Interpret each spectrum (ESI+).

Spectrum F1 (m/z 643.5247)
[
93.0699:3 C7H9+
95.0851:6 C7H11+
97.1012:3 C7H13+
107.0845:2
109.1006:5 C8H13+
111.1163:2 C8H15+
121.1019:3 C9H13+
135.1172:3 C10H15+
149.1329:4 C11H17+
247.2439:2
264.2688:22
265.2710:7
278.2841:11
279.2871:5
292.2993:3
305.2476:3 C20H33O2+
339.2895:53 C21H39O3+
354.3549:1
357.1267:1
361.2715:9 C21H38NaO3+
546.2846:1
643.5266:100 C39H72NaO5+ (precursor)
]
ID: Best ion formula, uncertain: C39H72NaO5+. Elutes at 3696 s.

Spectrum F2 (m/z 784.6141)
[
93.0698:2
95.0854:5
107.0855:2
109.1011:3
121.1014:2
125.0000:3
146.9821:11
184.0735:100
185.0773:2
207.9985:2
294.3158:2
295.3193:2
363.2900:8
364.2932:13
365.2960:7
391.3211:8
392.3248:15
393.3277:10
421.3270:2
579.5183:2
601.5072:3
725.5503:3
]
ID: Best ion formula, uncertain: C45H85NO7P+. What was isolated is the M+2 isotope of that ion. Estimated probability 0.52. Elutes at 3723 s.

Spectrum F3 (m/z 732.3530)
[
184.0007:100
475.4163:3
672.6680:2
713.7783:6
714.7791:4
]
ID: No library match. Candidate ion formulas, none certain: C36H55NNaO13+ 0.12. Elutes at 3730 s.

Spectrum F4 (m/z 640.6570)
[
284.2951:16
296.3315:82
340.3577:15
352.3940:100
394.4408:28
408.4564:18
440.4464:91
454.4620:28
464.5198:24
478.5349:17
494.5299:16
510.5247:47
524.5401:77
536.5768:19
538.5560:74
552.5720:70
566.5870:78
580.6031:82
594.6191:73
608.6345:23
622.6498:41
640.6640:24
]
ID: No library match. Candidate ion formulas, none certain: C41H86NO3+ 0.87. The first would be C41H85NO3 as [M+H]+. Assuming C41H86NO3+: fragments: 622.6498 C41H84NO2+, 608.6345 C40H82NO2+, 594.6191 C39H80NO2+, 580.6031 C38H78NO2+, 566.5870 C37H76NO2+, 552.5720 C36H74NO2+, 538.5560 C35H72NO2+, 536.5768 C36H74NO+, 524.5401 C34H70NO2+, 510.5247 C33H68NO2+, 494.5299 C33H68NO+, 478.5349 C33H68N+, 464.5198 C32H66N+, 454.4620 C29H60NO2+, 440.4464 C28H58NO2+, 408.4564 C28H58N+, 394.4408 C27H56N+, 352.3940 C24H50N+, 340.3577 C22H46NO+, 296.3315 C20H42N+, 284.2951 C18H38NO+. Losses from the precursor: H2O to 622.6498, CH4O to 608.6345, C2H6O to 594.6191. Elutes at 3742 s.

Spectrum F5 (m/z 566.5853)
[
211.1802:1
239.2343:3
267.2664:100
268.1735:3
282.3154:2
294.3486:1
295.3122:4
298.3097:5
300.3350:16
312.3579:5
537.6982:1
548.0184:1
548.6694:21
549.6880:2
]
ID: Best ion formula, uncertain: C37H76NO2+. Elutes at 3759 s.

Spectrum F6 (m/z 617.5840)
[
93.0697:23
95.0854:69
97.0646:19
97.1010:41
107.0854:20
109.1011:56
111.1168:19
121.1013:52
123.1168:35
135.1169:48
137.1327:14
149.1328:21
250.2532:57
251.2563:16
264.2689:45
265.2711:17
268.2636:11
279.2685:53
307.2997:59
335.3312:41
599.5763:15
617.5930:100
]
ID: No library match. No confident formula. Losses from the precursor: H2O to 599.5763. Low-mass fragments fit 149.1328 C11H17+, 137.1327 C10H17+, 135.1169 C10H15+, 123.1168 C9H15+, 121.1013 C9H13+, 111.1168 C8H15+, 109.1011 C8H13+, 107.0854 C8H11+, 97.1010 C7H13+, 95.0854 C7H11+, 93.0697 C7H9+. Elutes at 3774 s.

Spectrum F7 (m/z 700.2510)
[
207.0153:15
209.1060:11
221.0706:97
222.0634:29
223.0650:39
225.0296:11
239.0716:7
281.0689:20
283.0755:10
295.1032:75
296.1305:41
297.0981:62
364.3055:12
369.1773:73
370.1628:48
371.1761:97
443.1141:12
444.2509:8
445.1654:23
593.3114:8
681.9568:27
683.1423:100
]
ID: Reads as siloxane background ion. This scan alone may not settle the call. Estimated probability 0.93. Elutes at 3835 s.

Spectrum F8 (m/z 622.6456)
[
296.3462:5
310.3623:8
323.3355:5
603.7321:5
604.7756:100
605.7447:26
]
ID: Reads as inorganic or metal-containing ion. Estimated probability 0.65. Elutes at 3836 s.

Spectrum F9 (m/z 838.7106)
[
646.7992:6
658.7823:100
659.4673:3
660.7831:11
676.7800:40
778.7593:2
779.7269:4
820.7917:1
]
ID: The ion is C50H96NO8+. This scan alone may not settle the call. Much of the strong signal is not assigned to this ion. Elutes at 3866 s.

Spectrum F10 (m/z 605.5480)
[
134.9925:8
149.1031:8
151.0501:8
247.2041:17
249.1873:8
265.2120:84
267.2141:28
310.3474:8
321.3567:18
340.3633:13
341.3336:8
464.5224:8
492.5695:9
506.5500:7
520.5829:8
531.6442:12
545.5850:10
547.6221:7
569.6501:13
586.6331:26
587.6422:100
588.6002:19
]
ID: The ion is C39H73O4+. This scan alone may not settle the call. Elutes at 3875 s.

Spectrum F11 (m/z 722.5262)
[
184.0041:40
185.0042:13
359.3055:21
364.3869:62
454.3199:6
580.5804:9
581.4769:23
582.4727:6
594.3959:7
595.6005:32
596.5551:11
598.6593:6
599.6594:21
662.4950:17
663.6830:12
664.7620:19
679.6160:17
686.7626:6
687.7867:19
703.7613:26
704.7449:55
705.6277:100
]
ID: Best ion formula, uncertain: C45H73NO4P+. Another ion of the same compound would help confirm this. Elutes at 3886 s.

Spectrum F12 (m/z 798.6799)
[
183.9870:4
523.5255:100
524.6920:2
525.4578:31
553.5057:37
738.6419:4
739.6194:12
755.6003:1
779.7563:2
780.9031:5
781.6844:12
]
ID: Best ion formula, uncertain: C47H92NO8+. Elutes at 3936 s.

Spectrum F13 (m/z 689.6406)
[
93.0698:3 C7H9+
95.0854:29 C7H11+
97.1011:17 C7H13+
107.0855:4 C8H11+
109.1012:23 C8H13+
111.1169:12 C8H15+
121.1013:13 C9H13+
123.1170:12 C9H15+
125.1327:4 C9H17+
135.1171:14 C10H15+
137.1327:7 C10H17+
149.1328:7 C11H17+
151.1484:5 C11H19+
153.1278:2 C10H17O+
163.1484:3 C12H19+
165.1640:3 C12H21+
184.0737:3
247.2426:7 C18H31+
265.2530:18 C18H33O+
333.3529:2 C24H45+
351.3630:2 C24H47O+
689.6449:100 C45H85O4+ (precursor)
]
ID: Best ion formula, uncertain: C45H85O4+. Elutes at 3943 s.

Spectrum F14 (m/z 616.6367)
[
95.0855:2 C7H11+
97.1012:2 C7H13+
109.1013:1 C8H13+
111.1169:1
123.1170:1
137.1328:1
266.2848:24 C18H36N+
267.2882:3
368.3896:31 C24H50NO+
369.3925:5
616.6398:100 C42H82NO+ (precursor)
]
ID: Best ion formula, uncertain: C42H82NO+. Estimated probability 0.85. Elutes at 3956 s.
Ranked candidates: N-[(9Z,12Z)-octadeca-9,12-dienyl]tetracosanamide, CCCCCC=CCC=CCCCCCCCCNC(=O)CCCCCCCCCCCCCCCCCCCCCCC as [M+H]+ (17%) | N-[(E,2S,3R)-3-hydroxyoctadec-4-en-2-yl]tetracosanamide, CCCCCCCCCCCCCC=CC(O)C(C)NC(=O)CCCCCCCCCCCCCCCCCCCCCCC as [M+H-H2O]+ (12%) | something else (71%)

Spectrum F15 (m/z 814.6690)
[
184.0038:14
266.3328:2
294.3145:6 C20H40N+
339.2860:13
364.2645:22 C25H34NO+
367.3536:5
390.3224:5
392.3163:100 C24H42NO3+
395.3506:12 C25H47O3+
420.3438:35
423.4006:41 C31H51+
425.5199:2
448.3824:20
451.4663:14
474.4173:8
475.5607:2
476.4284:78
502.4127:5
629.6367:6
673.6875:6 C46H89O2+
795.8038:5
796.7354:36
]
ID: Best ion formula, uncertain: C47H93NO7P+. This scan alone may not settle the call. Estimated probability 0.53. Elutes at 4002 s.

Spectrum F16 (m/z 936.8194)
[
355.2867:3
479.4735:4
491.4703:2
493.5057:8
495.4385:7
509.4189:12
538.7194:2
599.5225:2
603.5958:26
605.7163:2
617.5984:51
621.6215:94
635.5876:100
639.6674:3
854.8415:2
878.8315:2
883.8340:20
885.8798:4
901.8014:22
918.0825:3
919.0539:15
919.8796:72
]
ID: The ion is C57H110NO8+. This scan alone may not settle the call. Elutes at 4007 s.

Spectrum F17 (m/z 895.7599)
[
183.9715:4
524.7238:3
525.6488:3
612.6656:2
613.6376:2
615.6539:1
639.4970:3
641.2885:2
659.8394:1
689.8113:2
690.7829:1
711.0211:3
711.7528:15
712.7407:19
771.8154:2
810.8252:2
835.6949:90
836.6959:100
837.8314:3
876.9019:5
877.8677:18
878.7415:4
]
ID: The ion is C53H104N2O6P+. This scan alone may not settle the call. Elutes at 4021 s.

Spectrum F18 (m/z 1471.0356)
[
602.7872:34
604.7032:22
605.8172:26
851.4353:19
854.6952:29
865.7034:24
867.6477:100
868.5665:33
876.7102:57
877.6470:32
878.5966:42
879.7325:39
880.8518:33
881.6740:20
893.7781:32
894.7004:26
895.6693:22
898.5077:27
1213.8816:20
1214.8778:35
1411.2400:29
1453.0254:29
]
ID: Best ion formula, uncertain: C81H150NO17P2+. Much of the strong signal is not assigned to this ion. Elutes at 4054 s.

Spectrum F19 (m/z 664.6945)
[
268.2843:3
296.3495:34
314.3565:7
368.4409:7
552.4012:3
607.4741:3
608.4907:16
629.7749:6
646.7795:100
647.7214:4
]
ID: The ion is C44H90NO2+. This scan alone may not settle the call. Much of the strong signal is not assigned to this ion. Elutes at 4093 s.

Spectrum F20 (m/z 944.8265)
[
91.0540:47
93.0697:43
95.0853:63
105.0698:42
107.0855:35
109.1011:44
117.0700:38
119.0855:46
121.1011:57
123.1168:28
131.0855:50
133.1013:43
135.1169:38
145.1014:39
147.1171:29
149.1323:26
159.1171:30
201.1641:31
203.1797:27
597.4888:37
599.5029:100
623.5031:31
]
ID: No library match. No confident formula. Low-mass fragments fit 159.1171 C12H15+, 149.1323 C11H17+, 147.1171 C11H15+, 145.1014 C11H13+, 135.1169 C10H15+, 133.1013 C10H13+, 131.0855 C10H11+, 123.1168 C9H15+, 121.1011 C9H13+, 119.0855 C9H11+, 117.0700 C9H9+, 109.1011 C8H13+, 107.0855 C8H11+, 105.0698 C8H9+, 95.0853 C7H11+, 93.0697 C7H9+, 91.0540 C7H7+. Possible markers: 91.0540 (benzyl or tropylium). Elutes at 4130 s.

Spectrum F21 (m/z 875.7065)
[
184.0387:4
327.2264:4
353.3398:6
523.5958:5
545.5666:32 C38H73O+
549.5936:9
571.5815:75
572.5782:5
591.6485:6
593.5693:47
597.6215:7
601.6643:4
619.5787:99
620.5817:8
621.6042:43
625.7112:8
647.6309:100
648.6594:7
690.8495:6
857.1200:4
857.9504:7
858.9366:5
]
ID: C55H96NaO6+; most likely C55H96O6 as [M+Na]+. No structure assigned. Class: Glycerolipids. This scan alone may not settle the call. Estimated probability 0.89. Elutes at 4183 s.

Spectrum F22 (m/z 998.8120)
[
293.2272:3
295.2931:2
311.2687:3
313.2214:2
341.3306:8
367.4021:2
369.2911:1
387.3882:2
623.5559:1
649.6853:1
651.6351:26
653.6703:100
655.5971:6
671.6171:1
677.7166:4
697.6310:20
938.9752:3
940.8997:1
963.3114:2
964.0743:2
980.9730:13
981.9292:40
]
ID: Best ion formula, uncertain: C65H108NO6+. Class: Glycerolipids. Estimated probability 0.78. Elutes at 4221 s.

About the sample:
Sample origin: Homo sapiens
MS platform: LTQ Orbitrap Velos
Time: 0 hours
Treatment: MERS-CoV delta16 mutant infection
Material: Calu-3 2B4 cells
Method: lipidomics, positive mode
Data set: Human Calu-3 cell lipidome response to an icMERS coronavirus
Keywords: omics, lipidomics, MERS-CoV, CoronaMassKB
